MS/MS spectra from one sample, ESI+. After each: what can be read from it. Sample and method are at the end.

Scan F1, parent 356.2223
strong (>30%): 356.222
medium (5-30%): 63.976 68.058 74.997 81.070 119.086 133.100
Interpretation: Best ion formula, uncertain: C22H30NO3+. A better scan would help confirm this. tR 239 s.
Fragment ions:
  356.222: precursor
  133.100: C10H13+
  119.086: C9H11+
  81.070: C6H9+

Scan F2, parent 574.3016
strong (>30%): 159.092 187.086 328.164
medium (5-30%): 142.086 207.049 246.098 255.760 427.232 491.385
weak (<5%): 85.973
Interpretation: Best ion formula, uncertain: C32H40N5O5+. tR 337 s.
Fragment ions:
  427.232: C23H31N4O4+
  328.164: C18H22N3O3+
  246.098: C11H12N5O2+
  187.086: C11H11N2O+
  159.092: C10H11N2+
  142.086: C7H12NO2+

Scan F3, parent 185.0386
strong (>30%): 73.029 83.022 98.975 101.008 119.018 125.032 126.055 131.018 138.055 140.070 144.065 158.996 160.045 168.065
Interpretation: Low-mass fragments fit 138.055 C7H8NO2+, 126.055 C6H8NO2+, 73.029 C3H5O2+. tR 18 s.

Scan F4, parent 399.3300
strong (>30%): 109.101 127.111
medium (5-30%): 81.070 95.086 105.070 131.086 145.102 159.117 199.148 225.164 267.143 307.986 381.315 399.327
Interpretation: Low-mass fragments fit 159.117 C12H15+, 131.086 C10H11+, 127.111 C8H15O+, 109.101 C8H13+, 105.070 C8H9+, 95.086 C7H11+, 81.070 C6H9+. tR 295 s.

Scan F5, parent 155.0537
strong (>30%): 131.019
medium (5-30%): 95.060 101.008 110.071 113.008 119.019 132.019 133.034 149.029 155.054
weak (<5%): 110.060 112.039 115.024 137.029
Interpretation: Best ion formula, uncertain: C3H8N4NaO2+. Much of the strong signal is not assigned to this ion. tR 17 s.

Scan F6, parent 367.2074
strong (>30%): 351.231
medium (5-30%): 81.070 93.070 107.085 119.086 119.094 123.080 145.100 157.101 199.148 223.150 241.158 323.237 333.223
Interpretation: Best ion formula, uncertain: C18H32NaO6+. A better scan would help confirm this. Much of the strong signal is not assigned to this ion. tR 271 s.

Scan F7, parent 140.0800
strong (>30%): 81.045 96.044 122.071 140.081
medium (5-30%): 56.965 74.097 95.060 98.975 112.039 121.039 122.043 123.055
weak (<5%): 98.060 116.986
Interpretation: C6H10N3O+; most likely C6H9N3O as [M+H]+. No structure assigned. tR 19 s.
Fragment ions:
  140.081: precursor
  123.055: C6H7N2O+ (loss of NH3)
  122.071: C6H8N3+ (loss of H2O)
  98.060: C5H8NO+ (loss of CH2N2)
  96.044: C5H6NO+ (loss of CH4N2)
  95.060: C5H7N2+ (loss of CH3NO)
  81.045: C4H5N2+ (loss of C2H5NO)

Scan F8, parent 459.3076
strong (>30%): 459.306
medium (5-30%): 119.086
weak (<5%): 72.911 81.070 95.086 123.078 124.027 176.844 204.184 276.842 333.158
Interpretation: Low-mass fragments fit 119.086 C9H11+, 95.086 C7H11+, 81.070 C6H9+. tR 336 s.

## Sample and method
Source: Mus musculus
Acquired on: Q Exactive
Time: pre sleep deprivation
Latitude and longitude as deposited: 42.06 N, 87.67 W
Treatment: BBS (control)
Strain: C57BL/6N
Method: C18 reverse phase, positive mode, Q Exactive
Material: stool
Sleep: ad libitum
Extract: methanol-water (1:1)
Study: ONR Primary - Stool
